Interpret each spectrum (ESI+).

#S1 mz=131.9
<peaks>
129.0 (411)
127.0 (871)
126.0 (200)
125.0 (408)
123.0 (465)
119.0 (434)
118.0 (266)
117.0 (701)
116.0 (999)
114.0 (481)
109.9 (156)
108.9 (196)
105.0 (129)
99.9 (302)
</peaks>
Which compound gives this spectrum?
Reads as inorganic or metal-containing ion. Eluted at 10.3 min.

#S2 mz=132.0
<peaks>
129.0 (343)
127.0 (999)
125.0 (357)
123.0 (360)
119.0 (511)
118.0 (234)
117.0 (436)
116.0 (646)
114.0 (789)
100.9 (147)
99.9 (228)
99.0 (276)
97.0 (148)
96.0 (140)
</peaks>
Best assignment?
Reads as inorganic or metal-containing ion. Eluted at 10.2 min.

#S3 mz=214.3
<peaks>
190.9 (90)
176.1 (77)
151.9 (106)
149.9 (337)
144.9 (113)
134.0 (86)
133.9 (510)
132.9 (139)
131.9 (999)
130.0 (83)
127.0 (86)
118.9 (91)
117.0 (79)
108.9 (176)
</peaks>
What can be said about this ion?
Best ion formula, uncertain: C14H32N+. A better scan would help confirm this. Eluted at 10.4 min.

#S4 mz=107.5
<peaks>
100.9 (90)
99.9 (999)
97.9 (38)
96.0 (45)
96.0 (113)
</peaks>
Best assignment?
Reads as inorganic or metal-containing ion. Eluted at 10.1 min.

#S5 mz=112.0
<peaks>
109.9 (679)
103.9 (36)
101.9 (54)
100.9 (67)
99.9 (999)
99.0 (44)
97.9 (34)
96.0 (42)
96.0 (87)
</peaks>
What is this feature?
Reads as inorganic or metal-containing ion. Eluted at 10.5 min.

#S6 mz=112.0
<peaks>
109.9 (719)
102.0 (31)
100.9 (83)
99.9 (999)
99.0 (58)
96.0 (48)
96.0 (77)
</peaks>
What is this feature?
Reads as inorganic or metal-containing ion. Eluted at 10.9 min.

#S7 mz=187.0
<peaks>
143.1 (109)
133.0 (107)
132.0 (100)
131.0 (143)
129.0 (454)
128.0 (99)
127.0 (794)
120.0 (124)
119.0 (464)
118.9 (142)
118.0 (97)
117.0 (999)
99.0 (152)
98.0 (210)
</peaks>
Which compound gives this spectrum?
Reads as inorganic or metal-containing ion. Eluted at 10.4 min.

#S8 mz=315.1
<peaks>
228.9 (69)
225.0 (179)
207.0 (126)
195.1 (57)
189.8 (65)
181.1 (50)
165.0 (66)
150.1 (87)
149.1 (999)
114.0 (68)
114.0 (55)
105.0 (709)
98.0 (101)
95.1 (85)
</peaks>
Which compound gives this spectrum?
Best ion formula, uncertain: C16H20NaO5+. Eluted at 10.6 min.
Candidates for C16H20O5 [M+Na]+, with the chance of each: 2-[2-(2-prop-2-ynoxyethoxy)ethoxy]ethyl benzoate, C#CCOCCOCCOCCOC(=O)c1ccccc1: 0.23; not listed: 0.77

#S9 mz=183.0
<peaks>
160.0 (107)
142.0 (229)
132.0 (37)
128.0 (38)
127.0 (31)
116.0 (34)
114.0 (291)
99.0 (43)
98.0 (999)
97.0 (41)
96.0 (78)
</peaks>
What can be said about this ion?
Reads as inorganic or metal-containing ion. Eluted at 10.2 min.

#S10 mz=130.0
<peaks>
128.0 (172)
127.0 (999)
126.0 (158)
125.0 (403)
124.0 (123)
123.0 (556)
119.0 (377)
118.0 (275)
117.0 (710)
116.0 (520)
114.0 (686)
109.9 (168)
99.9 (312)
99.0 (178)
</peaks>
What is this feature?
Reads as inorganic or metal-containing ion. Eluted at 10.0 min.

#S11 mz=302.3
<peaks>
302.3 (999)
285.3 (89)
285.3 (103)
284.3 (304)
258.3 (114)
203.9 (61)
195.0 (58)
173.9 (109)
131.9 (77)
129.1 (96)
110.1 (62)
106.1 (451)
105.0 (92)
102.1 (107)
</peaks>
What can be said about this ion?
Best ion formula, uncertain: C18H40NO2+. Eluted at 10.3 min.

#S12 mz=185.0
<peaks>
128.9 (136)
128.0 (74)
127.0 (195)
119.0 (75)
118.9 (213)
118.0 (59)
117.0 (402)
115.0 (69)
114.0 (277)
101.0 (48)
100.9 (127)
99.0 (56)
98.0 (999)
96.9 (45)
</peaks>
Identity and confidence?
Reads as inorganic or metal-containing ion. Eluted at 10.8 min.

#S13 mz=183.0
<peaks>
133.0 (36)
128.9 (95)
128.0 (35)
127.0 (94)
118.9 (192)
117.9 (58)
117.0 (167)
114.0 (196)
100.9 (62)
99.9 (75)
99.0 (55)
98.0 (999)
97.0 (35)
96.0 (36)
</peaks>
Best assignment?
Reads as inorganic or metal-containing ion. Eluted at 10.5 min.

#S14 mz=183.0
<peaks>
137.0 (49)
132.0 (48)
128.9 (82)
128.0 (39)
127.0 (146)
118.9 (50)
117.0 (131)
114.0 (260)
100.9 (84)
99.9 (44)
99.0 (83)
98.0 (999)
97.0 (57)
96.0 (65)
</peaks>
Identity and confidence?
Reads as inorganic or metal-containing ion. Eluted at 10.8 min.

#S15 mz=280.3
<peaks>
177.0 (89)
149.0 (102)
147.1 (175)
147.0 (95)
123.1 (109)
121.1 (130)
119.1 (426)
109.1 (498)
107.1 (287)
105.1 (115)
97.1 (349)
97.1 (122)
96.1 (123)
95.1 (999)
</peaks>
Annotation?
Best ion formula, uncertain: C18H34NO+. Eluted at 10.9 min.

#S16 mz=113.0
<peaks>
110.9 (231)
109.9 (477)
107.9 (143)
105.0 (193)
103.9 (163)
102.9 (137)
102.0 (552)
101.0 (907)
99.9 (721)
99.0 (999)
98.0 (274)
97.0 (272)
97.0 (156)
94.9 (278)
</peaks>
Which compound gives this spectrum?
Reads as inorganic or metal-containing ion. Eluted at 10.6 min.

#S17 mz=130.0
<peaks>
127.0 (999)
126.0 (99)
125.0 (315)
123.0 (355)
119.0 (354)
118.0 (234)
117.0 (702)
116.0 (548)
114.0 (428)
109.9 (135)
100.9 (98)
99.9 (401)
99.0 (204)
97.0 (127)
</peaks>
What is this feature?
Reads as inorganic or metal-containing ion. Eluted at 10.6 min.

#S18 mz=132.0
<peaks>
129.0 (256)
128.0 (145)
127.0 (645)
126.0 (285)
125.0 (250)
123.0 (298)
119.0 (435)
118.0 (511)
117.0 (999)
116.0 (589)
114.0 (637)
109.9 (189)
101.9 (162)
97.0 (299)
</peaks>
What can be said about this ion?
Reads as inorganic or metal-containing ion. Eluted at 10.3 min.

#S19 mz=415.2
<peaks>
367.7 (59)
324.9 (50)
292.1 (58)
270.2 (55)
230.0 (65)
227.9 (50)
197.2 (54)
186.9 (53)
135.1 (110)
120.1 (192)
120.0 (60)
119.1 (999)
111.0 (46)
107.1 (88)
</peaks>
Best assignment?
Best ion formula, uncertain: C24H31O6+. Eluted at 10.2 min.

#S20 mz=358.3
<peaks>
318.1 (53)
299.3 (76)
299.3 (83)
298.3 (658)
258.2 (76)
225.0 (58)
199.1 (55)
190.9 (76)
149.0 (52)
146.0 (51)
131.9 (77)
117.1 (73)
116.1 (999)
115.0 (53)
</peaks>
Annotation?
Best ion formula, uncertain: C20H40NO4+. Eluted at 10.6 min.

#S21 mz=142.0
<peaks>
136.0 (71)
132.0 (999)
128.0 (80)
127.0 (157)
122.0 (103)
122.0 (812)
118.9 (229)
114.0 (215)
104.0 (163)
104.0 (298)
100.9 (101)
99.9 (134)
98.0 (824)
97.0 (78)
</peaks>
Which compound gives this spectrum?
Reads as inorganic or metal-containing ion. Eluted at 10.4 min.

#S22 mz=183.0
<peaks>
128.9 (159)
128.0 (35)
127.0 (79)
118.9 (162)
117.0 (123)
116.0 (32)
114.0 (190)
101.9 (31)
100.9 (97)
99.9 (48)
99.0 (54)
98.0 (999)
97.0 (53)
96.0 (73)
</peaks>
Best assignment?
Reads as inorganic or metal-containing ion. Eluted at 10.3 min.

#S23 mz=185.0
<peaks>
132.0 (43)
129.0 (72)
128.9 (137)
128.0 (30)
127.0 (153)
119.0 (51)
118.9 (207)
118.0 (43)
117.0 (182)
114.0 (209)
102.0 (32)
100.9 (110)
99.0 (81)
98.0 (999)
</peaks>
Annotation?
Reads as inorganic or metal-containing ion. Eluted at 10.5 min.

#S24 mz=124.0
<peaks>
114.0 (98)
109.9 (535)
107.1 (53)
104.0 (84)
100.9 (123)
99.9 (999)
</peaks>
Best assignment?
Reads as inorganic or metal-containing ion. Eluted at 10.1 min.

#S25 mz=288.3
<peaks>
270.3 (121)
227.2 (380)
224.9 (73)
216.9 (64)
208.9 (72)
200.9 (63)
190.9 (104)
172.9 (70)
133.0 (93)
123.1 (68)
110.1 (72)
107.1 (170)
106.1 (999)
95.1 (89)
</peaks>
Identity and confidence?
[M+H]+ of C16H33NO3; a weak lead is Lauryl diethanolamide, CCCCCCCCCCCC(=O)N(CCO)CCO or something close to it. Eluted at 10.2 min.
Candidates for C16H33NO3 [M+H]+, with the chance of each: Lauryl diethanolamide, CCCCCCCCCCCC(=O)N(CCO)CCO: 0.56; not listed: 0.44

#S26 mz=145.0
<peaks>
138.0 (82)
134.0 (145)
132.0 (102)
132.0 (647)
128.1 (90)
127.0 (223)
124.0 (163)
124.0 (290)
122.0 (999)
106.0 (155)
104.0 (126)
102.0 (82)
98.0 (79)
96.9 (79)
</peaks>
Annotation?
Reads as inorganic or metal-containing ion. A better scan would help confirm this. Eluted at 10.8 min.

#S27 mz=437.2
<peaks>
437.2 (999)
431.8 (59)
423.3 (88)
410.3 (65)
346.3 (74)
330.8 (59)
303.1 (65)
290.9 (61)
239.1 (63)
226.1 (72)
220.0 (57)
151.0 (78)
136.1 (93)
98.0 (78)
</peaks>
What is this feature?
Best ion formula, uncertain: C24H30NaO6+. This ion alone may not settle the call. Eluted at 10.2 min.

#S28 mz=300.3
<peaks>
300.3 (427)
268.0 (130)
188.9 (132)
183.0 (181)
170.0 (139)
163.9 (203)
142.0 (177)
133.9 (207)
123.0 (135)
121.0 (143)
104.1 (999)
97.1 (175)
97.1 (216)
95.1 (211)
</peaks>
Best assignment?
Best ion formula, uncertain: C18H38NO2+. Eluted at 10.8 min.

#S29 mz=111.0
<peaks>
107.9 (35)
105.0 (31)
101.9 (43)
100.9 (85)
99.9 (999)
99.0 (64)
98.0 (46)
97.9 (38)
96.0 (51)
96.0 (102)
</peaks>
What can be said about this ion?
Reads as inorganic or metal-containing ion. Eluted at 10.6 min.

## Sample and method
Acquired on: compact
Sample metadata: run type: blank; method: LC-MS/MS, Bruker compact
Data set: 20200304 WT laeA P.solitum extracts
Keywords: fungi, laeA
MassIVE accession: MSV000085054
